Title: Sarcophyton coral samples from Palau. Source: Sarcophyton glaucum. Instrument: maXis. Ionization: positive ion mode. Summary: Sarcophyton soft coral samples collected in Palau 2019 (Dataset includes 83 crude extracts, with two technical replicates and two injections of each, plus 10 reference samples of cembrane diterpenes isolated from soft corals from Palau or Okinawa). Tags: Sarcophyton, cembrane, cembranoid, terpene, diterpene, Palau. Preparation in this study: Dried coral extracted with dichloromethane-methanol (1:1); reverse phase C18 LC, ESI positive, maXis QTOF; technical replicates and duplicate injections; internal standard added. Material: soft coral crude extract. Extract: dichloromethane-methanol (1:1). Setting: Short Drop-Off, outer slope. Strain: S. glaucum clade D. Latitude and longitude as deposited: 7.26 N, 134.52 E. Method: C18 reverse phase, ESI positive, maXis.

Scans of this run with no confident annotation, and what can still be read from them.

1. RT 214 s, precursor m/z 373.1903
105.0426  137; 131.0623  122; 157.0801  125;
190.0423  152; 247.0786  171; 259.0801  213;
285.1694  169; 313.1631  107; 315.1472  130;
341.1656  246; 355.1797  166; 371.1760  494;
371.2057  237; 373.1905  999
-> Losses from the precursor: H2O to 355.1797. Formula: undetermined. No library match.

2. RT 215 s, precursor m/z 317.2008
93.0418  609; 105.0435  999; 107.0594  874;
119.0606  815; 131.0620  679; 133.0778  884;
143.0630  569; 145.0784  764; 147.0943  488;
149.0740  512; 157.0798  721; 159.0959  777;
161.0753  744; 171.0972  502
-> Small ions: 119.0606 C7H7N2+. Formula: undetermined. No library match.

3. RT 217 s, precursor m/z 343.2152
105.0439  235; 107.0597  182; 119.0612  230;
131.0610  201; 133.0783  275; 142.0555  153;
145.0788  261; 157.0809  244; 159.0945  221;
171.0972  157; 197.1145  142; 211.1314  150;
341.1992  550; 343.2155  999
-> Formula: undetermined. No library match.

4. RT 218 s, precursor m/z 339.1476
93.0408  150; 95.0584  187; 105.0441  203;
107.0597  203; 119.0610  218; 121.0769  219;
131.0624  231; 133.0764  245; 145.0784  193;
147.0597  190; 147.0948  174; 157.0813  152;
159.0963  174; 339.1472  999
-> Small ions: 105.0441 C6H5N2+. Formula: undetermined. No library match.

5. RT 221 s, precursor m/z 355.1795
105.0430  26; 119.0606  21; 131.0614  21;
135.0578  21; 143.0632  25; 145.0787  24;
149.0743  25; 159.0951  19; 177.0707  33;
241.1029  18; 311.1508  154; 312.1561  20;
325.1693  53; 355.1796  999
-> Losses from the precursor: CH2O to 325.1693. Small ions: 119.0606 C7H7N2+. Formula: undetermined. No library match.

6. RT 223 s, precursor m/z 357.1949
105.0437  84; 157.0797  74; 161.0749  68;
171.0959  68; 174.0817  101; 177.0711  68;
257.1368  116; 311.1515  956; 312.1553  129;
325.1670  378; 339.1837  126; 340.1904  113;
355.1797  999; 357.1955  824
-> Losses from the precursor: H2O to 339.1837, CH4O to 325.1670, C2H6O to 311.1515. Formula: undetermined. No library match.

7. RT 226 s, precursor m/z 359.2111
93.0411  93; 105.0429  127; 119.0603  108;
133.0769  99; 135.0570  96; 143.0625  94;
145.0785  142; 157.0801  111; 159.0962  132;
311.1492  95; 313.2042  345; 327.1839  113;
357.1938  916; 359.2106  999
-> Losses from the precursor: CH4O to 327.1839, CH2O2 to 313.2042. Small ions: 119.0603 C7H7N2+. Formula: undetermined. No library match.

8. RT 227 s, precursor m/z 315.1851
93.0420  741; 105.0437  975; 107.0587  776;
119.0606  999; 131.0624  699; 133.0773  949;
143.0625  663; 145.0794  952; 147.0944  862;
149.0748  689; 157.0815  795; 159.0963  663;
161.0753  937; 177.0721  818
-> Small ions: 119.0606 C7H7N2+. Formula: undetermined. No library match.

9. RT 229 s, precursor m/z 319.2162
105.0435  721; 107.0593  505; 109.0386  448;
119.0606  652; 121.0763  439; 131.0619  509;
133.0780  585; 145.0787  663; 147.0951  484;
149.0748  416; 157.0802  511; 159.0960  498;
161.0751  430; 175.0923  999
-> Small ions: 119.0606 C7H7N2+. Formula: undetermined. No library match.

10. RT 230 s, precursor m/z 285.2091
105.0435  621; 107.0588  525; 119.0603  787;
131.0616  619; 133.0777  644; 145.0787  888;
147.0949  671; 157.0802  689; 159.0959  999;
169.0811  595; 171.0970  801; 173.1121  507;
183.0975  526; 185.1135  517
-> Small ions: 119.0603 C7H7N2+. Formula: undetermined. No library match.

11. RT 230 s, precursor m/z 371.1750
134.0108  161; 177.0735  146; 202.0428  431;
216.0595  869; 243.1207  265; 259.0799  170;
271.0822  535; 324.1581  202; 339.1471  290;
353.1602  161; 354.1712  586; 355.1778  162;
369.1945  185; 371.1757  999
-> Losses from the precursor: CH4O to 339.1471. Formula: undetermined. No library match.

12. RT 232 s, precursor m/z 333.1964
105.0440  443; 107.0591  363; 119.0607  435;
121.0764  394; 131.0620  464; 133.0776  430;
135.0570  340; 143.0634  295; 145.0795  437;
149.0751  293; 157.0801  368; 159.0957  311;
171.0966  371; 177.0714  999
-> Small ions: 119.0607 C7H7N2+. Formula: undetermined. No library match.

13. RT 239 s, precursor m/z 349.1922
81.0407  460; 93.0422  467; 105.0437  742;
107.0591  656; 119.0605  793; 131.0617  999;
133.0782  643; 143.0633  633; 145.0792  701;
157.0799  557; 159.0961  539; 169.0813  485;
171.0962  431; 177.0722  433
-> Small ions: 119.0605 C7H7N2+. Formula: undetermined. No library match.

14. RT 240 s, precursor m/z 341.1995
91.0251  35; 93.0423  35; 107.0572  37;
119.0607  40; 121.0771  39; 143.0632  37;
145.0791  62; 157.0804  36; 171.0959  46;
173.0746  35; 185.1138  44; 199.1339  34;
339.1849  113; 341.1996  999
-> Small ions: 119.0607 C7H7N2+. Formula: undetermined. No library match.

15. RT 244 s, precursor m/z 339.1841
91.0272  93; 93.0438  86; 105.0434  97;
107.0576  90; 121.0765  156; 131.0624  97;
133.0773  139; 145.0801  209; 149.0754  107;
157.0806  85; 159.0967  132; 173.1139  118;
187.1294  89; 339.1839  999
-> Formula: undetermined. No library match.
